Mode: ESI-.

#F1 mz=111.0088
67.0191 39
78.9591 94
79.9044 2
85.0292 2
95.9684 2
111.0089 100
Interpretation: Likely formula C5H4O3 ([M-H]-, ion C5H3O3-). Collision energy 27.5.

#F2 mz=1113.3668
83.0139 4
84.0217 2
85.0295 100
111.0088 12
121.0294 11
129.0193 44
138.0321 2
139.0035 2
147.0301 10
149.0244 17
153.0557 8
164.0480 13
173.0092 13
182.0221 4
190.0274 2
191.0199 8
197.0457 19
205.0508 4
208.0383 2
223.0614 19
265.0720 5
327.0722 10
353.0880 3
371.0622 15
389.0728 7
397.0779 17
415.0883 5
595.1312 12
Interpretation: Tentative composition C50H65O28-. Collision energy 27.5.
Peak formulas, by exact mass: 415.0883 C17H19O12-; 397.0779 C17H17O11-; 389.0728 C15H17O12-; 371.0622 C15H15O11-; 327.0722 C14H15O9-; 265.0720 C13H13O6-; 223.0614 C11H11O5-; 197.0457 C9H9O5-; 191.0199 C6H7O7-; 173.0092 C6H5O6-; 164.0480 C9H8O3-•; 153.0557 C8H9O3-; 149.0244 C8H5O3-; 147.0301 C5H7O5-; 129.0193 C5H5O4-; 121.0294 C7H5O2-; 111.0088 C5H3O3-; 85.0295 C4H5O2-; 83.0139 C4H3O2-

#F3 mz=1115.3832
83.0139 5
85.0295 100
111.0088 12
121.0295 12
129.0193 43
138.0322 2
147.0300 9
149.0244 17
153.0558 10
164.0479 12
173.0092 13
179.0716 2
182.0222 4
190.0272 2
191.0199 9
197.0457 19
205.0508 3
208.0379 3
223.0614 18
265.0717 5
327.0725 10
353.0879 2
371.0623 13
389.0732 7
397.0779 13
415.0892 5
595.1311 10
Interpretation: Tentative composition C50H67O28-. Collision energy 27.5.
Peak formulas, by exact mass: 415.0892 C17H19O12-; 397.0779 C17H17O11-; 389.0732 C15H17O12-; 371.0623 C15H15O11-; 327.0725 C14H15O9-; 265.0717 C13H13O6-; 223.0614 C11H11O5-; 197.0457 C9H9O5-; 191.0199 C6H7O7-; 173.0092 C6H5O6-; 164.0479 C9H8O3-•; 153.0558 C8H9O3-; 149.0244 C8H5O3-; 147.0300 C5H7O5-; 129.0193 C5H5O4-; 121.0295 C7H5O2-; 111.0088 C5H3O3-; 85.0295 C4H5O2-; 83.0139 C4H3O2-

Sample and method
Species named by the depositors: Glycine max
Mass spectrometer: Q Exactive
Title: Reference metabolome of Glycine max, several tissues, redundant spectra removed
